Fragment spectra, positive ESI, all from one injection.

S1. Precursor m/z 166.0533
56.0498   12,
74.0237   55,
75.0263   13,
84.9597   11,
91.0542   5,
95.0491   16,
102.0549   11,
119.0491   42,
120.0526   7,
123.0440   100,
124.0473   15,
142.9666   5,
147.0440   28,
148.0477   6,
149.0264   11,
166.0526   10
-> Main product ions: 149.0264 C5H9O3S+, 102.0549 C4H8NO2+, 74.0237 C2H4NO2+, 56.0498 C3H6N+. [M+H]+ of C5H11NO3S, probably Methionine sulfoxide, C[S+]([O-])CCC(N)C(=O)O. Some main peaks are unassigned, so the spectrum may be mixed. Retention 49 s.

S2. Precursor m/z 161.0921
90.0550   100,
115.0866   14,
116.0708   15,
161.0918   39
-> Main product ions: 116.0708 C5H10NO2+, 90.0550 C3H8NO2+. [M+H]+ of C6H12N2O3; probably alanyl-L-alanine, CC(N)C(=O)NC(C)C(=O)O or a near isomer. Retention 40 s.
Structure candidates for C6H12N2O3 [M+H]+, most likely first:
alanyl-L-alanine, CC(N)C(=O)NC(C)C(=O)O (0.74)
none of these (0.26)

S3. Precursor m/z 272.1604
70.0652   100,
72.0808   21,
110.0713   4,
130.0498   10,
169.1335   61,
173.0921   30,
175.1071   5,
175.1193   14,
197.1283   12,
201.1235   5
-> Assigned ions: 169.1335 C9H17N2O+, 70.0652 C4H8N+. [M+H]+ of C12H21N3O4; probably Pro-Val-Gly, CC(C)C(NC(=O)C1CCCN1)C(=O)NCC(=O)O or a near isomer. Class: Carboxylic acids and derivatives. Retention 52 s.
Structure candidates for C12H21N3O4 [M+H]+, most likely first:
Pro-Val-Gly, CC(C)C(NC(=O)C1CCCN1)C(=O)NCC(=O)O (0.78)
none of these (0.22)

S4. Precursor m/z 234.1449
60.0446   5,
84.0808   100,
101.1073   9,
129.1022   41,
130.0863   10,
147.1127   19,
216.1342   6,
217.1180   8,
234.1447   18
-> Main product ions: 129.1022 C6H13N2O+, 84.0808 C5H10N+. [M+H]+ of C9H19N3O4; probably Seryl-lysine, NCCCCC(NC(=O)C(N)CO)C(=O)O or a near isomer. Class: Carboxylic acids and derivatives. Retention 31 s.
Structure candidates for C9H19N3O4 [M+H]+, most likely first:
Seryl-lysine, NCCCCC(NC(=O)C(N)CO)C(=O)O (0.78)
none of these (0.22)

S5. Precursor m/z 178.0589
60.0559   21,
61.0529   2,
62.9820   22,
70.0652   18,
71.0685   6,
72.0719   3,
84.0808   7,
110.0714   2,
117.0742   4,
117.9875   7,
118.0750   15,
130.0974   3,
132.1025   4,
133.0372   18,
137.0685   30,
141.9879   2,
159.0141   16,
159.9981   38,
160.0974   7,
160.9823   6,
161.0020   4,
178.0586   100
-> Peaks explained: 133.0372 C5H6N2NaO+, 110.0714 C5H8N3+, 70.0652 C4H8N+. Tentative composition C6H9N3NaO2+. Retention 35 s.

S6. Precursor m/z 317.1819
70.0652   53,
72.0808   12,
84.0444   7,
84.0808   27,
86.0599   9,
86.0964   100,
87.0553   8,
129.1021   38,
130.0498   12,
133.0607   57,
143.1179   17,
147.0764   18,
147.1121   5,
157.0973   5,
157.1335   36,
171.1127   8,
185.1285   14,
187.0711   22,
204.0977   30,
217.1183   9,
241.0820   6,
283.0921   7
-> Fragment formulas: 133.0607 C4H9N2O3+, 86.0964 C5H12N+, 70.0652 C4H8N+. Tentatively Ile-Ala-Asn, CCC(C)C(N)C(=O)NC(C)C(=O)NC(CC(N)=O)C(=O)O or a related isomer (C13H24N4O5, [M+H]+). Class: Polypeptides. Retention 42 s.
Structure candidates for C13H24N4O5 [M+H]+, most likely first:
Ile-Ala-Asn, CCC(C)C(N)C(=O)NC(C)C(=O)NC(CC(N)=O)C(=O)O (0.41)
none of these (0.59)

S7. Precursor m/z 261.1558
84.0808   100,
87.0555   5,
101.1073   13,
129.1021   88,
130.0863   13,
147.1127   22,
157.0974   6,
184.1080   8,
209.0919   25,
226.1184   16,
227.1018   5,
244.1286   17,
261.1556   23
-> Fragments: 244.1286 C10H18N3O4+, 226.1184 C10H16N3O3+, 147.1127 C6H15N2O2+, 130.0863 C6H12NO2+, 129.1021 C6H13N2O+, 84.0808 C5H10N+. Tentatively Asparaginyl-Lysine, NCCCCC(NC(=O)C(N)CC(N)=O)C(=O)O or a related isomer (C10H20N4O4, [M+H]+). Retention 32 s.
Structure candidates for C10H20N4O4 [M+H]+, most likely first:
Asparaginyl-Lysine, NCCCCC(NC(=O)C(N)CC(N)=O)C(=O)O (0.65)
none of these (0.35)

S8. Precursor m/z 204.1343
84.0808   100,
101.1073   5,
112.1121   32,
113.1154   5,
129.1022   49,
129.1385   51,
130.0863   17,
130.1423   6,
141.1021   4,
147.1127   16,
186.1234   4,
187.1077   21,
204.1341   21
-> Peaks explained: 187.1077 C8H15N2O3+, 130.0863 C6H12NO2+, 129.1385 C7H17N2+, 129.1022 C6H13N2O+, 112.1121 C7H14N+, 84.0808 C5H10N+. [M+H]+ of C8H17N3O3; probably GK dipeptide, NCCCCC(NC(=O)CN)C(=O)O or a near isomer. Retention 32 s.
Structure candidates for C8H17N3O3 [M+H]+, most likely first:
GK dipeptide, NCCCCC(NC(=O)CN)C(=O)O (0.75)
lysylglycine, NCCCCC(N)C(=O)NCC(=O)O (0.03)
none of these (0.22)

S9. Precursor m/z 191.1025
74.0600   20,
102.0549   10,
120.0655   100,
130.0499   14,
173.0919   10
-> Assigned ions: 130.0499 C5H8NO3+, 120.0655 C4H10NO3+, 74.0600 C3H8NO+. Tentatively alanyl-threonine, CC(N)C(=O)NC(C(=O)O)C(C)O or a related isomer (C7H14N2O4, [M+H]+). Retention 40 s.
Structure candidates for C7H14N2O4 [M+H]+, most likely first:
alanyl-threonine, CC(N)C(=O)NC(C(=O)O)C(C)O (0.53)
none of these (0.47)

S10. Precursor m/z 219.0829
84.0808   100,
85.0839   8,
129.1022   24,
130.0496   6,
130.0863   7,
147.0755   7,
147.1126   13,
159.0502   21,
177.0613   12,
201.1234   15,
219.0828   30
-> Unknown. Retention 37 s.

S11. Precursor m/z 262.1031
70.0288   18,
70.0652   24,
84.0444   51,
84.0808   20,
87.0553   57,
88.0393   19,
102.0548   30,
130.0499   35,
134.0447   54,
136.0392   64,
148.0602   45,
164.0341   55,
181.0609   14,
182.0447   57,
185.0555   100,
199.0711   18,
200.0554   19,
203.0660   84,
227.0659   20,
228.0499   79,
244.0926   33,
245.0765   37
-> Main product ions: 203.0660 C7H11N2O5+, 185.0555 C7H9N2O4+, 182.0447 C8H8NO4+, 164.0341 C8H6NO3+, 136.0392 C7H6NO2+, 87.0553 C3H7N2O+. [M+H]+ of C9H15N3O6; probably Asn-Glu, NC(=O)CC(N)C(=O)NC(CCC(=O)O)C(=O)O or a near isomer. Retention 39 s.
Structure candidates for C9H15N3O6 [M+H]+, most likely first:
Asn-Glu, NC(=O)CC(N)C(=O)NC(CCC(=O)O)C(=O)O (0.74)
none of these (0.26)

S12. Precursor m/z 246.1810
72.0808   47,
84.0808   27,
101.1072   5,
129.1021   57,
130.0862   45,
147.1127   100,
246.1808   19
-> Fragment formulas: 147.1127 C6H15N2O2+, 130.0862 C6H12NO2+, 129.1021 C6H13N2O+, 72.0808 C4H10N+. Tentatively Valyllysine, CC(C)C(N)C(=O)NC(CCCCN)C(=O)O or a related isomer (C11H23N3O3, [M+H]+). Retention 38 s.
Structure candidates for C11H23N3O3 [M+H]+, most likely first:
Valyllysine, CC(C)C(N)C(=O)NC(CCCCN)C(=O)O (0.62)
none of these (0.38)

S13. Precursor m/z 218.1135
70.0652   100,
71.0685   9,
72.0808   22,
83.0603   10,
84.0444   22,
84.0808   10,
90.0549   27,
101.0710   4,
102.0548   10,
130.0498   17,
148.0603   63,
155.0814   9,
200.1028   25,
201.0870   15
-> Main product ions: 148.0603 C5H10NO4+, 70.0652 C4H8N+. Tentatively H-Gln-Ala-OH, CC(NC(=O)C(N)CCC(N)=O)C(=O)O or a related isomer (C8H15N3O4, [M+H]+). Retention 40 s.
Structure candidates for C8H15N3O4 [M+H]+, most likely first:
H-Gln-Ala-OH, CC(NC(=O)C(N)CCC(N)=O)C(=O)O (0.36)
none of these (0.64)

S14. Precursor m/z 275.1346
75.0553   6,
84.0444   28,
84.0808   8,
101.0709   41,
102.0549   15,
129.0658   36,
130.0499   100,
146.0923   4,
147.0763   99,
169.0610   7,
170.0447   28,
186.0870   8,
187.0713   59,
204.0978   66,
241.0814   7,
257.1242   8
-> Fragment formulas: 204.0978 C7H14N3O4+, 187.0713 C7H11N2O4+, 147.0763 C5H11N2O3+, 130.0499 C5H8NO3+. Tentatively Ala-Gly-Gln, CC(N)C(=O)NCC(=O)NC(CCC(N)=O)C(=O)O or a related isomer (C10H18N4O5, [M+H]+). Retention 39 s.
Structure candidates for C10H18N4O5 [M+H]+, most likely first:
Ala-Gly-Gln, CC(N)C(=O)NCC(=O)NC(CCC(N)=O)C(=O)O (0.67)
none of these (0.33)

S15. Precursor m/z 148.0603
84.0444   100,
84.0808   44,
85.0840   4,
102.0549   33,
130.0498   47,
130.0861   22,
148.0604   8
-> Main product ions: 130.0498 C5H8NO3+, 102.0549 C4H8NO2+, 84.0444 C4H6NO+. [M+H]+ of C5H9NO4; probably glutamic acid, NC(CCC(=O)O)C(=O)O or a near isomer. Class: Carboxylic acids and derivatives. Retention 38 s.
Structure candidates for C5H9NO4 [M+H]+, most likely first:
glutamic acid, NC(CCC(=O)O)C(=O)O (0.49)
none of these (0.51)

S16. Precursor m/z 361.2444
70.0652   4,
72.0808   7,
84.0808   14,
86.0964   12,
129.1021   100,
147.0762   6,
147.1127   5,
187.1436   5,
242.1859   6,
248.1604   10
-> Fragment formulas: 129.1021 C6H13N2O+, 86.0964 C5H12N+, 84.0808 C5H10N+. Tentatively Leu-Lys-Thr, CC(C)CC(N)C(=O)NC(CCCCN)C(=O)NC(C(=O)O)C(C)O or a related isomer (C16H32N4O5, [M+H]+). Class: Polypeptides. Retention 43 s.

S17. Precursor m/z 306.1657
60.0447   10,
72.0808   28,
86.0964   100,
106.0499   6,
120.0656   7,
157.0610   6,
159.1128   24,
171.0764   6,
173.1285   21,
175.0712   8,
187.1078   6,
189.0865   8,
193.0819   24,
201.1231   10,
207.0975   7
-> Fragment formulas: 201.1231 C9H17N2O3+, 193.0819 C6H13N2O5+, 173.1285 C8H17N2O2+, 159.1128 C7H15N2O2+, 86.0964 C5H12N+, 72.0808 C4H10N+. Tentatively Leu-Ser-Ser, CC(C)CC(N)C(=O)NC(CO)C(=O)NC(CO)C(=O)O or a related isomer (C12H23N3O6, [M+H]+). Retention 46 s.
Structure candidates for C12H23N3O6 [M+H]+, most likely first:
Leu-Ser-Ser, CC(C)CC(N)C(=O)NC(CO)C(=O)NC(CO)C(=O)O (0.39)
Ile-Ser-Ser, CCC(C)C(N)C(=O)NC(CO)C(=O)NC(CO)C(=O)O (0.08)
none of these (0.53)

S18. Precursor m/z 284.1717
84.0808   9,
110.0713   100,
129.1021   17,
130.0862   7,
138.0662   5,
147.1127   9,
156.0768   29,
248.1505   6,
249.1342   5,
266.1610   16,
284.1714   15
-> Fragment formulas: 156.0768 C6H10N3O2+, 129.1021 C6H13N2O+, 110.0713 C5H8N3+. Tentatively Histidinyl-Lysine, NCCCCC(NC(=O)C(N)Cc1c[nH]cn1)C(=O)O or a related isomer (C12H21N5O3, [M+H]+). Class: Carboxylic acids and derivatives. Retention 31 s.
Structure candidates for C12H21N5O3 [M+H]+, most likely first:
Histidinyl-Lysine, NCCCCC(NC(=O)C(N)Cc1c[nH]cn1)C(=O)O (0.54)
none of these (0.46)

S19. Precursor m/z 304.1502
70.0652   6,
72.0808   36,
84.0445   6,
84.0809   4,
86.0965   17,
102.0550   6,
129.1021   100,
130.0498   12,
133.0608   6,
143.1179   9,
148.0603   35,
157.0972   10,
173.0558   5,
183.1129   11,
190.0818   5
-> Fragments: 148.0603 C5H10NO4+, 129.1021 C6H13N2O+, 72.0808 C4H10N+. Tentatively Val-Gly-Glu, CC(C)C(N)C(=O)NCC(=O)NC(CCC(=O)O)C(=O)O or a related isomer (C12H21N3O6, [M+H]+). Retention 51 s.
Structure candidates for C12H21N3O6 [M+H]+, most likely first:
Val-Gly-Glu, CC(C)C(N)C(=O)NCC(=O)NC(CCC(=O)O)C(=O)O (0.25)
Gly-Val-Glu, CC(C)C(NC(=O)CN)C(=O)NC(CCC(=O)O)C(=O)O (0.03)
none of these (0.72)

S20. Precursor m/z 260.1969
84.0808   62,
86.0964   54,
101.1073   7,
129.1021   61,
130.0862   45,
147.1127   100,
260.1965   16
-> Likely formula C12H25N3O3 ([M+H]+, ion C12H26N3O3+). Retention 42 s.
Structure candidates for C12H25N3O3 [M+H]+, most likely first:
isoleucyl-lysine, CCC(C)C(N)C(=O)NC(CCCCN)C(=O)O (0.20)
leucyllysine, CC(C)CC(N)C(=O)NC(CCCCN)C(=O)O (0.12)
none of these (0.68)

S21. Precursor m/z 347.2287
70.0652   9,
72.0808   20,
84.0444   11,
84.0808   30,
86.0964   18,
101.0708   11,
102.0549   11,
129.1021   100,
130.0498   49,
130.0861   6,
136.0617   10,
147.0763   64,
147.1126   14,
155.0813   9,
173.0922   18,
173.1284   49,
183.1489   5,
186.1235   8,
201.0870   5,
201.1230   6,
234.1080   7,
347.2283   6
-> Fragment formulas: 173.1284 C8H17N2O2+, 147.0763 C5H11N2O3+, 130.0498 C5H8NO3+, 129.1021 C6H13N2O+. Tentatively serylisoleucyllysine, CCC(C)C(NC(=O)C(N)CO)C(=O)NC(CCCCN)C(=O)O or a related isomer (C15H30N4O5, [M+H]+). Retention 42 s.
Structure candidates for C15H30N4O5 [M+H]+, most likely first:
isoleucylseryllysine, CCC(C)C(N)C(=O)NC(CO)C(=O)NC(CCCCN)C(=O)O (0.13)
Leu-Ser-Lys, CC(C)CC(N)C(=O)NC(CO)C(=O)NC(CCCCN)C(=O)O (0.09)
serylisoleucyllysine, CCC(C)C(NC(=O)C(N)CO)C(=O)NC(CCCCN)C(=O)O (0.06)
serylleucyllysine, CC(C)CC(NC(=O)C(N)CO)C(=O)NC(CCCCN)C(=O)O (0.05)
none of these (0.67)

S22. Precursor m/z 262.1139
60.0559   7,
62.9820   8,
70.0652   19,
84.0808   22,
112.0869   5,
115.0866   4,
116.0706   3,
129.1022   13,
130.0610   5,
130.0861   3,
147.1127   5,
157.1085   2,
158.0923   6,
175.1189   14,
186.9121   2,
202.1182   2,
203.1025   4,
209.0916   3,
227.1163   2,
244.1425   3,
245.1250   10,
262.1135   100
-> Formula candidates: C8H16N5O5+ (score 0.44, explains 78%). By mass alone: 158.0923 C6H12N3O2+, 157.1085 C6H13N4O+. Retention 35 s.

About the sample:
Organism listed for the study: Mammalia
Mass spectrometer: Q Exactive
Study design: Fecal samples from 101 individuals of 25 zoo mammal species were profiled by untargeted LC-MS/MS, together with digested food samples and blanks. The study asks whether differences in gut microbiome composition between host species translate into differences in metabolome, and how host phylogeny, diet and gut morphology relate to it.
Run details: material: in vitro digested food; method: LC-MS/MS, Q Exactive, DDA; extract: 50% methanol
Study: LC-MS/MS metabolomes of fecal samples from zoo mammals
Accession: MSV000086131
